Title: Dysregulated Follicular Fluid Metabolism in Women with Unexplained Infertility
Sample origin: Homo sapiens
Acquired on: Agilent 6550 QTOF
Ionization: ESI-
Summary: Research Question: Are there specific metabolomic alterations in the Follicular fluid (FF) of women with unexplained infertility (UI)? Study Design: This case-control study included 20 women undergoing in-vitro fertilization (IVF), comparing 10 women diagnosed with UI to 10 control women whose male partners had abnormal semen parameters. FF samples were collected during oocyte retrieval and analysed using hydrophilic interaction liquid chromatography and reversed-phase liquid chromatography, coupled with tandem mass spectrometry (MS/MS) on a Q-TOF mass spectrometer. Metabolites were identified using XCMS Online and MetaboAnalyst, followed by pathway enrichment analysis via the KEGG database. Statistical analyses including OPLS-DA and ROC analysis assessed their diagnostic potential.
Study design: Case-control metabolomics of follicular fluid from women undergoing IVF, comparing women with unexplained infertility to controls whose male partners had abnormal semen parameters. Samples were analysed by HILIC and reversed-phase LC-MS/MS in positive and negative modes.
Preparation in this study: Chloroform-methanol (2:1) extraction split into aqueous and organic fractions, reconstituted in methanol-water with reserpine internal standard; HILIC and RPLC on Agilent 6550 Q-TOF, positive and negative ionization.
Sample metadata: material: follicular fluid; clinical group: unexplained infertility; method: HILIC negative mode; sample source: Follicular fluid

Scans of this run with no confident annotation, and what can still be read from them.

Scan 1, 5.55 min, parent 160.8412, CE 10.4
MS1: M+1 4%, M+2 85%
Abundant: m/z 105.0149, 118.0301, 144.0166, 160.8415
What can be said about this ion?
Reads as inorganic or metal-containing ion. This scan alone may not settle the call.

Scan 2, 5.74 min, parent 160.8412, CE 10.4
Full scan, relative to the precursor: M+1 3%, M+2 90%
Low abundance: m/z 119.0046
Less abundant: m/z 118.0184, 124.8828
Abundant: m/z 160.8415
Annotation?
Reads as inorganic or metal-containing ion. This scan alone may not settle the call.

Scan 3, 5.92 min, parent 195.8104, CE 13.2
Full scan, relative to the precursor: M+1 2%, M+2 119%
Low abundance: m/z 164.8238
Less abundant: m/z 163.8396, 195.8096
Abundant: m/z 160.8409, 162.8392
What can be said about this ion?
Reads as inorganic or metal-containing ion.

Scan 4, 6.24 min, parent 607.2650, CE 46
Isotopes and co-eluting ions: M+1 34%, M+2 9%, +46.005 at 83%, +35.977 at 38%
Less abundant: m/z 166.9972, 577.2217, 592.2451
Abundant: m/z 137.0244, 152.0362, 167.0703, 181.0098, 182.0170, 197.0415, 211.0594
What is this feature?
Tentative composition C33H39N2O9-.
Peak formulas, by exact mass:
  m/z 167.0703 C9H11O3-
  m/z 181.0098 C3H5N2O7-
  m/z 211.0594 C10H11O5-

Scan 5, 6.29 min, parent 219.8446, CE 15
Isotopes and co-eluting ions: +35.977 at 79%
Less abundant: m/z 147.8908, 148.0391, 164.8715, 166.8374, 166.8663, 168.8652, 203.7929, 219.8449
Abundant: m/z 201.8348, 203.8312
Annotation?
Reads as inorganic or metal-containing ion.

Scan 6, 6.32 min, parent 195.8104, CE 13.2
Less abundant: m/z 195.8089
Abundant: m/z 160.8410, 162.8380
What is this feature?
Reads as inorganic or metal-containing ion.

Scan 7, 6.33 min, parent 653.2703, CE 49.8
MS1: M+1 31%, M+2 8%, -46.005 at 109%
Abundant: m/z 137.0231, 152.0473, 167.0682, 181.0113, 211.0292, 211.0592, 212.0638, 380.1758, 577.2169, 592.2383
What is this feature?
Tentative composition C34H41N2O11-.
Peak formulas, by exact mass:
  m/z 137.0231 C7H5O3-
  m/z 152.0473 C8H8O3-•
  m/z 211.0592 C10H11O5-
  m/z 577.2169 C31H33N2O9- (C3H8O2 lost)
  m/z 592.2383 C32H36N2O9-•

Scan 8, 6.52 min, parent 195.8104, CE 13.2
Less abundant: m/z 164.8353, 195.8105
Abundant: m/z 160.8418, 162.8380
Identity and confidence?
Reads as inorganic or metal-containing ion.

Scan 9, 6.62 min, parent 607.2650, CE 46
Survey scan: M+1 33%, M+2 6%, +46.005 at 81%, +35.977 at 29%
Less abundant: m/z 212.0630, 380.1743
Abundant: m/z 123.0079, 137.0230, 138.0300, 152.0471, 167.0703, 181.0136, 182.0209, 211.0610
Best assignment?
Likely Reserpine, COC(=O)C1C2CC3c4[nH]c5cc(OC)ccc5c4CCN3CC2CC(OC(=O)c2cc(OC)c(OC)c(OC)c2)C1OC or a close isomer (C33H40N2O9, [M-H]-).
Structure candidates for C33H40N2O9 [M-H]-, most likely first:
  Reserpine, COC(=O)C1C2CC3c4[nH]c5cc(OC)ccc5c4CCN3CC2CC(OC(=O)c2cc(OC)c(OC)c(OC)c2)C1OC (24%)
  Methoserpidine, COC(=O)C1C2CC3c4[nH]c5ccc(OC)cc5c4CCN3CC2CC(OC(=O)c2cc(OC)c(OC)c(OC)c2)C1OC (12%)
  COC(=O)C1C2CC3c4[nH]c5cc(CO)ccc5c4CCN3CC2CC(OC(=O)c2cc(OC)c(OC)c(OC)c2)C1OC (4%)
  none of these (60%)
Peak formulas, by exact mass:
  m/z 137.0230 C7H5O3-
  m/z 152.0471 C8H8O3-•
  m/z 167.0703 C9H11O3-
  m/z 181.0136 C8H5O5-
  m/z 182.0209 C8H6O5-•
  m/z 211.0610 C13H9NO2-•
  m/z 380.1743 C27H24O2-•

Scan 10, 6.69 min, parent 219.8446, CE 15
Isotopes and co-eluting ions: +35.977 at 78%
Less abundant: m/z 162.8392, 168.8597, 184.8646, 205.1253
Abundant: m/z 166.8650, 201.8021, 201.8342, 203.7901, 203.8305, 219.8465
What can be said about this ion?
Reads as inorganic or metal-containing ion.

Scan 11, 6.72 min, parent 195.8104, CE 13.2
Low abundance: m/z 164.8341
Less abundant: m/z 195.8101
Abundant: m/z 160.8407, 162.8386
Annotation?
Reads as inorganic or metal-containing ion.

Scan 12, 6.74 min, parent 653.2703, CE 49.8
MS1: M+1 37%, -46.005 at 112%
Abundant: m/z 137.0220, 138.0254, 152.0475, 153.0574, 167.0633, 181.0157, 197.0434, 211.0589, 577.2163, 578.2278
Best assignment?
Tentative composition C34H41N2O11-.
Peak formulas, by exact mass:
  m/z 152.0475 C8H8O3-•
  m/z 153.0574 C11H7N-•
  m/z 197.0434 C9H9O5-
  m/z 211.0589 C10H11O5-
  m/z 577.2163 C31H33N2O9- (C3H8O2 lost)

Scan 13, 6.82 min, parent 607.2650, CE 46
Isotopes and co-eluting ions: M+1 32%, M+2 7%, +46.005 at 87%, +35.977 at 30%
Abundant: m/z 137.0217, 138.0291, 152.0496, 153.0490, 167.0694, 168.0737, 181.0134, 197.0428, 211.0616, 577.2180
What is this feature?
Likely Reserpine, COC(=O)C1C2CC3c4[nH]c5cc(OC)ccc5c4CCN3CC2CC(OC(=O)c2cc(OC)c(OC)c(OC)c2)C1OC or a close isomer (C33H40N2O9, [M-H]-).
Structure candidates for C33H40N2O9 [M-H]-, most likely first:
  Reserpine, COC(=O)C1C2CC3c4[nH]c5cc(OC)ccc5c4CCN3CC2CC(OC(=O)c2cc(OC)c(OC)c(OC)c2)C1OC (24%)
  Methoserpidine, COC(=O)C1C2CC3c4[nH]c5ccc(OC)cc5c4CCN3CC2CC(OC(=O)c2cc(OC)c(OC)c(OC)c2)C1OC (14%)
  COC(=O)C1C2CC3c4[nH]c5cc(CO)ccc5c4CCN3CC2CC(OC(=O)c2cc(OC)c(OC)c(OC)c2)C1OC (6%)
  none of these (56%)
Peak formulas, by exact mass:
  m/z 152.0496 C11H6N-
  m/z 167.0694 C9H11O3-
  m/z 181.0134 C8H5O5-
  m/z 197.0428 C9H9O5-
  m/z 211.0616 C13H9NO2-•

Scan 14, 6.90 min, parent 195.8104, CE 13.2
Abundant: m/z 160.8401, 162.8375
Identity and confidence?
Reads as inorganic or metal-containing ion.

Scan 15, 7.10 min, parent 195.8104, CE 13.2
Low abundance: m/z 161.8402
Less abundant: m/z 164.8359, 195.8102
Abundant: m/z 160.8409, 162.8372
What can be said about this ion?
Reads as inorganic or metal-containing ion.

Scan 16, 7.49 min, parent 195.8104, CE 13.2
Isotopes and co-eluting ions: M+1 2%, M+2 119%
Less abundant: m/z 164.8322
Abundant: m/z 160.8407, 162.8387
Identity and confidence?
Reads as inorganic or metal-containing ion.

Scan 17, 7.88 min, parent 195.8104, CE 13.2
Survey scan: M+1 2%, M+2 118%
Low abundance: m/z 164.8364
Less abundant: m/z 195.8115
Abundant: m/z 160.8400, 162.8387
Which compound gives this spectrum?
Reads as inorganic or metal-containing ion.

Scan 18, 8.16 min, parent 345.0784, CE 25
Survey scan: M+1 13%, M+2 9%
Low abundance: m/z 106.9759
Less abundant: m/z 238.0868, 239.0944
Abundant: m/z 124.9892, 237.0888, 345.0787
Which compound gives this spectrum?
Tentative composition C10H21N2O7S2-.
Peak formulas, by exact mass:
  m/z 237.0888 C8H17N2O4S-
  m/z 239.0944 C9H19O5S-
  m/z 345.0787 precursor

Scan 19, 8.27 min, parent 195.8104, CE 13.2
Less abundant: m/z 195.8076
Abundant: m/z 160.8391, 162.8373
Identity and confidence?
Reads as inorganic or metal-containing ion.

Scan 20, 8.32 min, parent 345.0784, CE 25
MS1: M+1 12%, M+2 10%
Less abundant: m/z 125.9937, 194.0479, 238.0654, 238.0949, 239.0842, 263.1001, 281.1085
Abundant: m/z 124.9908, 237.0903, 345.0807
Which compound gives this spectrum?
Tentative composition C10H21N2O7S2-.
Structure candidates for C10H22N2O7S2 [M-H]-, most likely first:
  O=S(=O)(O)CCOS(=O)(=O)CCN1CCN(CCO)CC1 (10%)
  O=S(=O)(O)CCC1CN(CCO)CCN1CCS(=O)(=O)O (4%)
  none of these (86%)
Peak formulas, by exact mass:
  m/z 124.9908 C2H5O4S-
  m/z 194.0479 C6H12NO4S-
  m/z 237.0903 C8H17N2O4S-
  m/z 345.0807 precursor

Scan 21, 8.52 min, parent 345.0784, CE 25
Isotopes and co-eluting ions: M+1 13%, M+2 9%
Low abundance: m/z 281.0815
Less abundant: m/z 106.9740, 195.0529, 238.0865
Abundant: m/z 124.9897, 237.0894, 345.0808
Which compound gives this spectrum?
Ion C10H21N2O7S2-, likely [M-H]- of C10H22N2O7S2; structure open. This scan alone may not settle the call.
Structure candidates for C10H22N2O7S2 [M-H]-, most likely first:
  O=S(=O)(O)CCOS(=O)(=O)CCN1CCN(CCO)CC1 (29%)
  none of these (71%)
Peak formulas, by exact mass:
  m/z 124.9897 C2H5O4S-
  m/z 237.0894 C8H17N2O4S-
  m/z 345.0808 precursor

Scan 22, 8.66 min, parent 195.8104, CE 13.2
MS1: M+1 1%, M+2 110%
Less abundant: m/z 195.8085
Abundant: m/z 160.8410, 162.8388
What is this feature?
Reads as inorganic or metal-containing ion.

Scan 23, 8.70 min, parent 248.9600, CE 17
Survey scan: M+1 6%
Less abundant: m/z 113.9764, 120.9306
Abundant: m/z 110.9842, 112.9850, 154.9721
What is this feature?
Reads as inorganic or metal-containing ion.

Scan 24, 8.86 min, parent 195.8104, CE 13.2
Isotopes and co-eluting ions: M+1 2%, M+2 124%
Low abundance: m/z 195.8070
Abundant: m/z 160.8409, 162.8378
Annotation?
Reads as inorganic or metal-containing ion.

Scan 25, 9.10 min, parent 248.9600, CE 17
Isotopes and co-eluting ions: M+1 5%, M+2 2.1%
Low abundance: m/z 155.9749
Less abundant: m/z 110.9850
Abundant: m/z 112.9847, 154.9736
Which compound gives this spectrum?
Reads as inorganic or metal-containing ion.

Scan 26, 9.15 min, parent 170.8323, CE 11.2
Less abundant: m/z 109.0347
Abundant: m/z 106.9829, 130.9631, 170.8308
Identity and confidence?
Reads as inorganic or metal-containing ion. This scan alone may not settle the call.

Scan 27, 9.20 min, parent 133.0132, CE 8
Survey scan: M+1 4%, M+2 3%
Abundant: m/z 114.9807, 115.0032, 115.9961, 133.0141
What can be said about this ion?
Ion C4H5O5-, likely [M-H]- of C4H6O5; structure open.

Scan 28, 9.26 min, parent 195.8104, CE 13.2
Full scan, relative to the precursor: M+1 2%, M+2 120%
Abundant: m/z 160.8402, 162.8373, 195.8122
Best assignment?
Reads as inorganic or metal-containing ion.

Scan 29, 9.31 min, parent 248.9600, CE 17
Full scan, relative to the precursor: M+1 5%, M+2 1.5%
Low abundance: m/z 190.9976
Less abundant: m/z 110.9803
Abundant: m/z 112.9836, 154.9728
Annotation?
Reads as inorganic or metal-containing ion.

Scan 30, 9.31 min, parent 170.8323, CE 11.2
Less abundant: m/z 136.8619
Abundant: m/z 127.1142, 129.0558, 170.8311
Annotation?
Reads as inorganic or metal-containing ion. This scan alone may not settle the call.

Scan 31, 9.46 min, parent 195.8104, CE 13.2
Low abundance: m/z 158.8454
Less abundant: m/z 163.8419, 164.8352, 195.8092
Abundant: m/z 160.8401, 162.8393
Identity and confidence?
Reads as inorganic or metal-containing ion.

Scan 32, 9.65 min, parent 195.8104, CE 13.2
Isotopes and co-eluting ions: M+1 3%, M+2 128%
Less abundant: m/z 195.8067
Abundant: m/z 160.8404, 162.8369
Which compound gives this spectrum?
Reads as inorganic or metal-containing ion.

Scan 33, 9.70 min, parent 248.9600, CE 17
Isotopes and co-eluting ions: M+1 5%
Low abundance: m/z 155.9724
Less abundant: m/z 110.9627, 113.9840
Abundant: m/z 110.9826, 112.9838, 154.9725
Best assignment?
Reads as inorganic or metal-containing ion.

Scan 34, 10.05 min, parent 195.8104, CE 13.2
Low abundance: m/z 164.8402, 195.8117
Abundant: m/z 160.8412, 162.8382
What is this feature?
Reads as inorganic or metal-containing ion.
